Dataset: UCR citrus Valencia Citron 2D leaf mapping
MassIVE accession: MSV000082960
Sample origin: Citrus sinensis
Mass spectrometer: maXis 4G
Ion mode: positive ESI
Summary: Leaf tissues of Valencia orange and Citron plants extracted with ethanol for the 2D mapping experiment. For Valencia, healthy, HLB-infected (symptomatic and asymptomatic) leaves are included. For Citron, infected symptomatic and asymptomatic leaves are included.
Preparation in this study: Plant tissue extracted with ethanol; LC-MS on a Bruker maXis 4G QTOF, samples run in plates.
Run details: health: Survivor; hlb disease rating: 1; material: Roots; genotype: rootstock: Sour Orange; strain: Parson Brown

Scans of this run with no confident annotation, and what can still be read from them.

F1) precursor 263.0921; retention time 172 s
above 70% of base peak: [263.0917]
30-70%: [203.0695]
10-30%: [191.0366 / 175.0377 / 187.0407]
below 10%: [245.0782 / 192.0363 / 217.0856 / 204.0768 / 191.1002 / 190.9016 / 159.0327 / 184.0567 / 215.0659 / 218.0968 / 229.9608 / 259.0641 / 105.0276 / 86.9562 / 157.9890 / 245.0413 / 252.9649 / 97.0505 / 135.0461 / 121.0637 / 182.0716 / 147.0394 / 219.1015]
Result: Losses from the precursor: CH2O2 to 217.0856, C2H4O2 to 203.0695. [M+H]+ of C14H14O5; best candidate, uncertain: Khellactone, CC1(C)Oc2ccc3ccc(=O)oc3c2C(O)C1O. A better scan would help confirm this.
Ranked candidates for C14H14O5 [M+H]+: Khellactone, CC1(C)Oc2ccc3ccc(=O)oc3c2C(O)C1O (53%); CC1(C)Oc2c(ccc3ccc(=O)oc23)C(O)C1O (16%); CC1(C)Oc2cc3oc(=O)ccc3cc2C(O)C1O (6%); something else (25%)

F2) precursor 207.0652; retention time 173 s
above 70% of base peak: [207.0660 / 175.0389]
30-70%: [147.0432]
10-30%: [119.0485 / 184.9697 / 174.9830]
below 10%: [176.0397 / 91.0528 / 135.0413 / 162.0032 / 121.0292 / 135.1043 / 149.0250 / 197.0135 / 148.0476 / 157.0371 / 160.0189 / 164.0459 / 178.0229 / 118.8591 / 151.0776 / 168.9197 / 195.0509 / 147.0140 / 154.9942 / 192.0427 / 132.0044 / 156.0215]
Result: Losses from the precursor: CH4O to 175.0389, C2H4O2 to 147.0432. Composition C11H11O4+; not identified further. A better scan would help confirm this.

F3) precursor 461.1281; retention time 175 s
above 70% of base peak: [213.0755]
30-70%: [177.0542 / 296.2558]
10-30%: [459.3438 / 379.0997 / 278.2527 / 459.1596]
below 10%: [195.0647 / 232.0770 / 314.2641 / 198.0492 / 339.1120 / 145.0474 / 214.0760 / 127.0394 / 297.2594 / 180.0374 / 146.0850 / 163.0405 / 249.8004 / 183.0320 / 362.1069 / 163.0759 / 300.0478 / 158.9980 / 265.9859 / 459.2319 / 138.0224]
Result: Peaks explained: 213.0755 C10H13O5+, 177.0542 C10H9O3+. Tentative composition C19H25O13+.

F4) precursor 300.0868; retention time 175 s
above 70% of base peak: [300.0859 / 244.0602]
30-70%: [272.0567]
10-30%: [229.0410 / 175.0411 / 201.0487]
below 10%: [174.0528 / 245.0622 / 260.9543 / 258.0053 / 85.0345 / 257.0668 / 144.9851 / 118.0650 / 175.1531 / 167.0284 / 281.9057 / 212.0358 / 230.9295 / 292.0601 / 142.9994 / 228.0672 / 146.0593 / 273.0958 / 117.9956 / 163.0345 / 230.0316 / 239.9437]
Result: Losses from the precursor: C2H4 to 272.0567. By mass alone: 118.0650 C8H8N+. No formula scored well. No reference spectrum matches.

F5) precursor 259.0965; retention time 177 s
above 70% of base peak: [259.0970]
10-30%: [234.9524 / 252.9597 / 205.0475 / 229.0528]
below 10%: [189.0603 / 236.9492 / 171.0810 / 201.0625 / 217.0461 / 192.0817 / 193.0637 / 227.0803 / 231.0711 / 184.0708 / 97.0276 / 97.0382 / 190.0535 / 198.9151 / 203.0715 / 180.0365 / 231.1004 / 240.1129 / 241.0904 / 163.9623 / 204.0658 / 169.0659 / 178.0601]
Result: Losses from the precursor: CO to 231.1004. Peaks explained: 193.0637 C14H9O+, 171.0810 C12H11O+, 97.0276 C5H5O2+. Tentative composition C15H15O4+.

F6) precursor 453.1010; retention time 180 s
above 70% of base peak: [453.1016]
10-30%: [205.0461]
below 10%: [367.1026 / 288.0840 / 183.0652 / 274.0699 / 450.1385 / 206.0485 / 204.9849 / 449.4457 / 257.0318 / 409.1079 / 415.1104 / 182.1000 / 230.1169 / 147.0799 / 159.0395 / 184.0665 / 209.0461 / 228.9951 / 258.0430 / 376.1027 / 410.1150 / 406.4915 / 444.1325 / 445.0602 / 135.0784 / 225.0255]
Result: Losses from the precursor: C3H2O3 to 367.1026. Likely formula C18H22O12 ([M+Na]+, ion C18H22NaO12+). A better scan would help confirm this.

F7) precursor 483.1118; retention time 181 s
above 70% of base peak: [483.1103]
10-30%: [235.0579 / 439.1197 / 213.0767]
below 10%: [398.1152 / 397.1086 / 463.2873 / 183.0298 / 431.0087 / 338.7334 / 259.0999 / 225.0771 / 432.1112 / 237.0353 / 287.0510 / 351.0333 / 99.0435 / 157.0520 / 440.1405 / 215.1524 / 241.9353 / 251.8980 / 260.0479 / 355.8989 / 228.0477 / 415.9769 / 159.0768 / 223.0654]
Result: Losses from the precursor: CO2 to 439.1197, C3H2O3 to 397.1086. Likely formula C19H24O13 ([M+Na]+, ion C19H24NaO13+). Another ion of the same compound would help confirm this.

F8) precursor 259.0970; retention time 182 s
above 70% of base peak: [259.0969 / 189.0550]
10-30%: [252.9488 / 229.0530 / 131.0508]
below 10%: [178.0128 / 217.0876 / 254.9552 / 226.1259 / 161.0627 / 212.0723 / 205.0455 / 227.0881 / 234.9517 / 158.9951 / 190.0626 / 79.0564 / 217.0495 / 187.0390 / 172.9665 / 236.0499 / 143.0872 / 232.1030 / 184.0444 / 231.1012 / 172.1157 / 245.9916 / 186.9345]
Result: Losses from the precursor: C2H2O to 217.0876. Assigned ions: 217.0876 C13H13O3+, 217.0495 C12H9O4+, 189.0550 C11H9O3+, 187.0390 C11H7O3+. Likely formula C15H14O4 ([M+H]+, ion C15H15O4+). Likely class: Coumarins and derivatives.

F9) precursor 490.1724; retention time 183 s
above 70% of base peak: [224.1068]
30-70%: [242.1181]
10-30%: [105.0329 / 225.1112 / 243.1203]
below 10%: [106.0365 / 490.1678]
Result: Main product ions: 242.1181 C15H16NO2+, 224.1068 C15H14NO+, 105.0329 C7H5O+. Tentative composition C24H28NO10+.

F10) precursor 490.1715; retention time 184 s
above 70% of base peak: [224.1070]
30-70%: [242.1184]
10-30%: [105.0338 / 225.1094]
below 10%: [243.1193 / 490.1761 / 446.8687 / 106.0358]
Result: Main product ions: 242.1184 C15H16NO2+, 224.1070 C15H14NO+, 105.0338 C7H5O+. Tentative composition C24H28NO10+.

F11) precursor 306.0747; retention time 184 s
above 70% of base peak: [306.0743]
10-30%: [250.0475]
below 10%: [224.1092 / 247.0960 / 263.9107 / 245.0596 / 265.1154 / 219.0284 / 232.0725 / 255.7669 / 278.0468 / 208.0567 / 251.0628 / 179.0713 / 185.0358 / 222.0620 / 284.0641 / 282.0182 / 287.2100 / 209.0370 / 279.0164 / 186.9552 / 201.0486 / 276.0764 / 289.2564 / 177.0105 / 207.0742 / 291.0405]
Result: Losses from the precursor: C2H2O3 to 232.0725. Composition C16H13NNaO4+; not identified further. Another ion of the same compound would help confirm this.

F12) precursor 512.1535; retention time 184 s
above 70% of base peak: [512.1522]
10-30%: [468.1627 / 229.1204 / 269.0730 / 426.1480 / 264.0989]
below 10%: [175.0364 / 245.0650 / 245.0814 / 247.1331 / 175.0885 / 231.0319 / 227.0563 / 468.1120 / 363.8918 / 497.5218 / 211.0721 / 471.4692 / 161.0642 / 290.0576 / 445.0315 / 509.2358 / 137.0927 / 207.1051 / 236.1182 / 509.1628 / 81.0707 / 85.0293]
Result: Losses from the precursor: CO2 to 468.1627. Likely formula C24H27NO10 ([M+Na]+, ion C24H27NNaO10+). A better scan would help confirm this.

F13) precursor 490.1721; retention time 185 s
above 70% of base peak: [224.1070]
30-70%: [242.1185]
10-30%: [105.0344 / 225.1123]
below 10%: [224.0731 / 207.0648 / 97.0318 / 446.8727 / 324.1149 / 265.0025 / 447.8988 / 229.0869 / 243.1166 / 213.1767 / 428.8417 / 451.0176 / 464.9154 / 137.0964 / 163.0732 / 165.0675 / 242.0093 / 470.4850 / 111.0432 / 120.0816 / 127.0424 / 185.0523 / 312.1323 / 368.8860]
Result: Likely formula C24H27NO10 ([M+H]+, ion C24H28NO10+).
Ranked candidates for C24H27NO10 [M+H]+: O=C(O)CC(=O)OCC1OC(OC(CNC(=O)c2ccccc2)c2ccccc2)C(O)C(O)C1O (in silico) (19%); something else (81%)

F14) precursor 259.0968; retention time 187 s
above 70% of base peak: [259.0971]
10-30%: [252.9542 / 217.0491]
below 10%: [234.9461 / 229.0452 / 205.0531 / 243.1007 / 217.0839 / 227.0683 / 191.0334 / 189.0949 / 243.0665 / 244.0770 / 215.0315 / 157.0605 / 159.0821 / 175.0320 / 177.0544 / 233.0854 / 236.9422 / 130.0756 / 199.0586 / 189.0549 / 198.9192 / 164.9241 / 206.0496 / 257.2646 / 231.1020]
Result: Losses from the precursor: CO to 231.1020, C3H6 to 217.0491, C5H8 to 191.0334. Assigned ions: 217.0839 C13H13O3+, 217.0491 C12H9O4+. Likely formula C15H14O4 ([M+H]+, ion C15H15O4+).

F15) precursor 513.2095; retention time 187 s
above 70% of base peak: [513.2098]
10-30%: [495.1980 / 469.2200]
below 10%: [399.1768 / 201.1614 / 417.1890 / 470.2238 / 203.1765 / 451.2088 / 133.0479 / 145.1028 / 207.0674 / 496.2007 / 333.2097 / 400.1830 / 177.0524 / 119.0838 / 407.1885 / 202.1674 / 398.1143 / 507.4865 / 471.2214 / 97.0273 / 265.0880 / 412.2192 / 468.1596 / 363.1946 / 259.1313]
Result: Losses from the precursor: H2O to 495.1980, CO2 to 469.2200. Fragments: 495.1980 C26H32NaO8+, 469.2200 C25H34NaO7+, 451.2088 C25H32NaO6+. Tentative composition C26H34NaO9+.

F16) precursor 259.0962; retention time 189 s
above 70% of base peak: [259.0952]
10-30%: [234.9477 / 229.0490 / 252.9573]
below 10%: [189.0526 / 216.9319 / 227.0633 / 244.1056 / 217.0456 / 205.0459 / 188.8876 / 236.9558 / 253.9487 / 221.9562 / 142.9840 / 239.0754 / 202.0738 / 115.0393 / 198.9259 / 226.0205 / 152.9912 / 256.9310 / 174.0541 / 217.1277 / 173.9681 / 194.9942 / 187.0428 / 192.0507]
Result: Composition C15H15O4+; not identified further. A better scan would help confirm this.

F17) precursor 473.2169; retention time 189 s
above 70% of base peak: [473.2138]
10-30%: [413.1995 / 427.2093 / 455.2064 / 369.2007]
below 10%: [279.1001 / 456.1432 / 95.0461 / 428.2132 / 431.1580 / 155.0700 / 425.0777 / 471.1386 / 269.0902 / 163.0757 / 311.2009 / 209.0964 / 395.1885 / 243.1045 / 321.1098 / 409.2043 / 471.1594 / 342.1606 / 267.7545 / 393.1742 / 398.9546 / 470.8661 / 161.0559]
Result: Losses from the precursor: H2O to 455.2064, CH2O2 to 427.2093. Fragments: 455.2064 C26H31O7+, 427.2093 C25H31O6+, 413.1995 C24H29O6+, 279.1001 C18H15O3+. Tentative composition C26H33O8+.

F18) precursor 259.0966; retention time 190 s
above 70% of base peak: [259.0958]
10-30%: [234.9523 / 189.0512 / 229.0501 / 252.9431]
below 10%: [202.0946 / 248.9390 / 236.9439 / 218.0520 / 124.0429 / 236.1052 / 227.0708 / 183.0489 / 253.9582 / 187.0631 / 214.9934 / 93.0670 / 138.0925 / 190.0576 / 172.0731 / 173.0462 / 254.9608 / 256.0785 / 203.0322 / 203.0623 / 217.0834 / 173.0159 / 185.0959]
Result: Losses from the precursor: CH4O to 227.0708, C2H2O3 to 185.0959. Composition C15H15O4+; not identified further. A better scan would help confirm this.

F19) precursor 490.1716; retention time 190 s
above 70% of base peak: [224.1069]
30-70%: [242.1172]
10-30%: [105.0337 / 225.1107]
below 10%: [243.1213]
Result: Main product ions: 242.1172 C15H16NO2+, 224.1069 C15H14NO+, 105.0337 C7H5O+. Tentative composition C24H28NO10+.
